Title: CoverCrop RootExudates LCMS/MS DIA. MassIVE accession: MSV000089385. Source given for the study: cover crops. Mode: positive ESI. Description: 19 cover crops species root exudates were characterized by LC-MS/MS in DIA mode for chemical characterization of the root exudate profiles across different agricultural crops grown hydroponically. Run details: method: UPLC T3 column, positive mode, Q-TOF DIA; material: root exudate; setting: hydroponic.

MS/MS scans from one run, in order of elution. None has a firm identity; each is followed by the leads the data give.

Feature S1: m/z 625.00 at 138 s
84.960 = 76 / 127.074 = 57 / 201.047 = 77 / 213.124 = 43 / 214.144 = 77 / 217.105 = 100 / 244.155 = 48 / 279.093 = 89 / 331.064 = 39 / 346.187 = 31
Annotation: Likely inorganic or metal-containing ion. A better scan would help confirm this.

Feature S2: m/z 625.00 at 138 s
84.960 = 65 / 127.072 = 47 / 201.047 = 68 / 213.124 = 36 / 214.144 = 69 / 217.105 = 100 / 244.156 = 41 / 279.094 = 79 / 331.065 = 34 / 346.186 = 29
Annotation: Likely inorganic or metal-containing ion. A better scan would help confirm this.

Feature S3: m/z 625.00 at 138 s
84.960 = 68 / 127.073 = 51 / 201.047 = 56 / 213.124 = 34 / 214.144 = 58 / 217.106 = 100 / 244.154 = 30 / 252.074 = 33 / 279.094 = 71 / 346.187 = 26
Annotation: Likely inorganic or metal-containing ion. A better scan would help confirm this.

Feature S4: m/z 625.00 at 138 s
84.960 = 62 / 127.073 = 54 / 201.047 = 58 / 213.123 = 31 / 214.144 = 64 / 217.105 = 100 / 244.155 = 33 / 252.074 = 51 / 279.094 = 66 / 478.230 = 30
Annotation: Likely inorganic or metal-containing ion. A better scan would help confirm this.

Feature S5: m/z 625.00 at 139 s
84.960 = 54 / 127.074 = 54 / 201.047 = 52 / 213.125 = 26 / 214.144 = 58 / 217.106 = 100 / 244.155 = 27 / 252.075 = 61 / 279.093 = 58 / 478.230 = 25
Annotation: Likely inorganic or metal-containing ion. A better scan would help confirm this.

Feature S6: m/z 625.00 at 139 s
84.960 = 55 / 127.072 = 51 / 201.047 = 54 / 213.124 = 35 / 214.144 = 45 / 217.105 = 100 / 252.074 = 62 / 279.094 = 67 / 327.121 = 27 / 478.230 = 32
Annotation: Likely inorganic or metal-containing ion. A better scan would help confirm this.

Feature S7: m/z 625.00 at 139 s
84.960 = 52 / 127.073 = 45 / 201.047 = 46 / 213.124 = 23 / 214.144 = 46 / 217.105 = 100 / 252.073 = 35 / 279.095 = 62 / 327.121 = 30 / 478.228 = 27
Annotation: Likely inorganic or metal-containing ion. A better scan would help confirm this.

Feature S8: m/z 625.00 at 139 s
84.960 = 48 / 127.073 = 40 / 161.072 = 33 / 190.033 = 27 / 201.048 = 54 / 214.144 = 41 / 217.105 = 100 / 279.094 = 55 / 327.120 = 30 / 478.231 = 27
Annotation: Likely inorganic or metal-containing ion. A better scan would help confirm this.

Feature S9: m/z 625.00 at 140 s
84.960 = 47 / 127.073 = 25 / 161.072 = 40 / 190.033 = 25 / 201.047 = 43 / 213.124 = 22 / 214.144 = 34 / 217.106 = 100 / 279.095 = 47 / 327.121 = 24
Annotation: Likely inorganic or metal-containing ion. A better scan would help confirm this.

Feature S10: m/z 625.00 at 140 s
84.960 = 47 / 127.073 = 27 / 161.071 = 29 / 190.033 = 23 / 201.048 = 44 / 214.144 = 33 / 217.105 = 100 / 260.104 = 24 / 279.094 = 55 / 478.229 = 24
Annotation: Likely inorganic or metal-containing ion. A better scan would help confirm this.

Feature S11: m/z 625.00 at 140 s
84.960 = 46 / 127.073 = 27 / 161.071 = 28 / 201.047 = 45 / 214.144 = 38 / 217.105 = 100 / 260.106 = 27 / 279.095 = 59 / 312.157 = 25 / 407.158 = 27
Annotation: Likely inorganic or metal-containing ion. A better scan would help confirm this.

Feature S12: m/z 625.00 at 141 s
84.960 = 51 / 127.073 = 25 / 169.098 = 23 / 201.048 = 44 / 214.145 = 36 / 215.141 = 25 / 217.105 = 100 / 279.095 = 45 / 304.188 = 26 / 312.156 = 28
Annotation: Likely inorganic or metal-containing ion. A better scan would help confirm this.

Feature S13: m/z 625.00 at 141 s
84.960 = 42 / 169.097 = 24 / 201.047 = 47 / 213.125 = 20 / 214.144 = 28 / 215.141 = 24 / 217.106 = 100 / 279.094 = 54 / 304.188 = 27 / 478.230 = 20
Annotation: Likely inorganic or metal-containing ion. A better scan would help confirm this.

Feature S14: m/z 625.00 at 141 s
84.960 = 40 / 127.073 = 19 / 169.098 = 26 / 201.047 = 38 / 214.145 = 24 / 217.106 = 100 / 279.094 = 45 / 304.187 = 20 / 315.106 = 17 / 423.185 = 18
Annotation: Likely inorganic or metal-containing ion. A better scan would help confirm this.

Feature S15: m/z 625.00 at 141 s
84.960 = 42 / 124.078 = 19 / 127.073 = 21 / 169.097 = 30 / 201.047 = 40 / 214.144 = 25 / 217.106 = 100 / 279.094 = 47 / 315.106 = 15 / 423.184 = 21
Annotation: Likely inorganic or metal-containing ion. A better scan would help confirm this.

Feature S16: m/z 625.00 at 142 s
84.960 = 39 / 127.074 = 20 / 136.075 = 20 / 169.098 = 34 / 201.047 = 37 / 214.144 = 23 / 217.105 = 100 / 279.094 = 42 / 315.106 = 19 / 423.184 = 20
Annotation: Likely inorganic or metal-containing ion. A better scan would help confirm this.

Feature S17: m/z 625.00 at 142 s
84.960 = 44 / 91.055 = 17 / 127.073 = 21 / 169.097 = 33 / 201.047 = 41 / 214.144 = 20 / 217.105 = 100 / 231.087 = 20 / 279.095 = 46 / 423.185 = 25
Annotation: Likely inorganic or metal-containing ion. A better scan would help confirm this.

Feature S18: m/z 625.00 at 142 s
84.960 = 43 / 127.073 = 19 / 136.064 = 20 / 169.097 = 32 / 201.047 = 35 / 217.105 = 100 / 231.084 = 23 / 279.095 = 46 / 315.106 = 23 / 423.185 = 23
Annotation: Likely inorganic or metal-containing ion. A better scan would help confirm this.

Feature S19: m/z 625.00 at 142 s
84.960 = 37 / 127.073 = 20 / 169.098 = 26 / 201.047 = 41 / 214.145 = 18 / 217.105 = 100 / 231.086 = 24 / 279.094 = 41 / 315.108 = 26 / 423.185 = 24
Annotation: Likely inorganic or metal-containing ion. A better scan would help confirm this.

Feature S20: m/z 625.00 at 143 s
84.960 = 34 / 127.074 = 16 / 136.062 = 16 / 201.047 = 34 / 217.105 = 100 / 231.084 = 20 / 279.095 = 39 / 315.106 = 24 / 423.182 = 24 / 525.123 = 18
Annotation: Likely inorganic or metal-containing ion. A better scan would help confirm this.

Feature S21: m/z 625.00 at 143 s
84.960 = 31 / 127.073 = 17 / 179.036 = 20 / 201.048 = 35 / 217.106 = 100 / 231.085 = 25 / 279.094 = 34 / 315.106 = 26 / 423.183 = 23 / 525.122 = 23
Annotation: Likely inorganic or metal-containing ion. A better scan would help confirm this.

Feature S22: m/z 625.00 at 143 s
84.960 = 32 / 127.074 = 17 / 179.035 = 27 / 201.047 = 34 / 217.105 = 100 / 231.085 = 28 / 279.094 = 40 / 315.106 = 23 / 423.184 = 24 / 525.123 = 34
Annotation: Likely inorganic or metal-containing ion. A better scan would help confirm this.

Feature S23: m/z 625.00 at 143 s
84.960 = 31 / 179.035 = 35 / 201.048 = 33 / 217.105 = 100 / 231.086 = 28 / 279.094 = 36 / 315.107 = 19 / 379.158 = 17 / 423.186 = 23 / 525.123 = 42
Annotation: Likely inorganic or metal-containing ion. A better scan would help confirm this.

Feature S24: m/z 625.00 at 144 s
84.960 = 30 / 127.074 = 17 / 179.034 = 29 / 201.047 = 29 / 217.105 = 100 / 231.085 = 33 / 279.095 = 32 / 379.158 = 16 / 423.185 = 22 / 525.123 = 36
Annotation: Likely inorganic or metal-containing ion. A better scan would help confirm this.

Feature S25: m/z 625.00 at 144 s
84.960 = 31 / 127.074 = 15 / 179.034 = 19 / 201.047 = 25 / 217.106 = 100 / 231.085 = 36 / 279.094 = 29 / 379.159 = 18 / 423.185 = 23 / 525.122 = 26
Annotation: Likely inorganic or metal-containing ion. A better scan would help confirm this.

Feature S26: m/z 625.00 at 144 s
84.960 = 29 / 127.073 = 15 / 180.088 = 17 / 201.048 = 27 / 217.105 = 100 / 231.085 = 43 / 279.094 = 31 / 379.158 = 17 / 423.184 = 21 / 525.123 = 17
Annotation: Likely inorganic or metal-containing ion. A better scan would help confirm this.

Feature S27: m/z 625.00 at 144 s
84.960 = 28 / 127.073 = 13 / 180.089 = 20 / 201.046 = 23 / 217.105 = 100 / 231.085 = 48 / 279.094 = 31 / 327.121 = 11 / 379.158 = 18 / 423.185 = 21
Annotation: Likely inorganic or metal-containing ion. A better scan would help confirm this.

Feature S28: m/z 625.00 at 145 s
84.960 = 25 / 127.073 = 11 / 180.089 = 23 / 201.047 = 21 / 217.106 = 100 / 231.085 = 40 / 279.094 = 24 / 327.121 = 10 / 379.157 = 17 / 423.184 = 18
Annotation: Likely inorganic or metal-containing ion. A better scan would help confirm this.

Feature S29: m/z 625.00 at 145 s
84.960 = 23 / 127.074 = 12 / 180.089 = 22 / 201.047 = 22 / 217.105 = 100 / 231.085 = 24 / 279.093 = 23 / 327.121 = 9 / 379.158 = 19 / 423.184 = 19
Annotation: Likely inorganic or metal-containing ion. A better scan would help confirm this.

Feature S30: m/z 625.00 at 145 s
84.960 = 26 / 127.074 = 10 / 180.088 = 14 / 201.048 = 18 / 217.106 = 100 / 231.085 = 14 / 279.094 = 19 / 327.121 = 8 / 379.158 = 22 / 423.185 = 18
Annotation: Likely inorganic or metal-containing ion. A better scan would help confirm this.
